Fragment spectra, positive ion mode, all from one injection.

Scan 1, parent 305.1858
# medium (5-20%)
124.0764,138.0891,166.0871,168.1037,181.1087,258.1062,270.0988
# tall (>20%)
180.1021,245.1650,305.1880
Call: C17H25N2O3+; most likely C17H24N2O3 as [M+H]+. No structure assigned. Elutes at 194 s.
Peak formulas, by exact mass: 124.0764: C7H10NO+; 180.1021: C10H14NO2+; 181.1087: C10H15NO2+•; 245.1650: C15H21N2O+ (loss of C2H4O2); 305.1880: C17H25N2O3+ precursor

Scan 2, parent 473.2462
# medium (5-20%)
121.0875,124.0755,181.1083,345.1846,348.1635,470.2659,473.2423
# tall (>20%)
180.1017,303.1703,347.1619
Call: Formula candidates: C26H37N2O4S+ (70% of fragment height). Elutes at 214 s.

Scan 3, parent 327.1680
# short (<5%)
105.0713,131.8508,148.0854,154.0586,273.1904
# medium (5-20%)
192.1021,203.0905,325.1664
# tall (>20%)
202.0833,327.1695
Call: Best ion formula, uncertain: C17H24N2NaO3+. Elutes at 223 s.

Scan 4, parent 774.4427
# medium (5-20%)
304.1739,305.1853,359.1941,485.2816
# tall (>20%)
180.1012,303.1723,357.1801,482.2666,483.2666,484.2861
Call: Best ion formula, uncertain: C43H60N5O8+. Elutes at 281 s.
Peak formulas, by exact mass: 180.1012: C10H14NO2+; 304.1739: C14H26NO6+; 305.1853: C17H25N2O3+; 357.1801: C20H25N2O4+; 483.2666: C24H39N2O8+; 484.2861: C32H38NO3+; 485.2816: C31H37N2O3+

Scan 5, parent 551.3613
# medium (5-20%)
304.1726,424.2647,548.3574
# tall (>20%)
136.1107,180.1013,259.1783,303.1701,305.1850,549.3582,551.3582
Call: No confident match or formula. Elutes at 317 s.

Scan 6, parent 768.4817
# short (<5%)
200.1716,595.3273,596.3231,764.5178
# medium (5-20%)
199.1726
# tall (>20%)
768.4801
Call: Best ion formula, uncertain: C36H72NaO15+. The selected precursor is its M+1 isotope peak. Elutes at 338 s.

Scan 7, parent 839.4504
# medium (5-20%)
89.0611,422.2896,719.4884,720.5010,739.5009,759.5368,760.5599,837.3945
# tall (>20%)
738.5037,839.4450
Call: No confident match or formula. Elutes at 342 s.

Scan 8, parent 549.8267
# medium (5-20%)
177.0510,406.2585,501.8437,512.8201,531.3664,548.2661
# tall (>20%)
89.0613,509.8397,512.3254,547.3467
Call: Not annotated. Elutes at 343 s.

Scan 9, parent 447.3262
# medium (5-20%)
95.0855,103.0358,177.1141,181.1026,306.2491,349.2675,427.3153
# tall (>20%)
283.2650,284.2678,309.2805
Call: Fragments with one fitting formula: 95.0855 C7H11+. Elutes at 453 s.

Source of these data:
Source: Homo sapiens
Instrument: maXis impact HD
Material: stool (fecal swab)
Method: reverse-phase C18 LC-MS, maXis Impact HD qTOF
Extract: 90% ethanol-water
Title: American Gut Phase 1 - Metabolomics
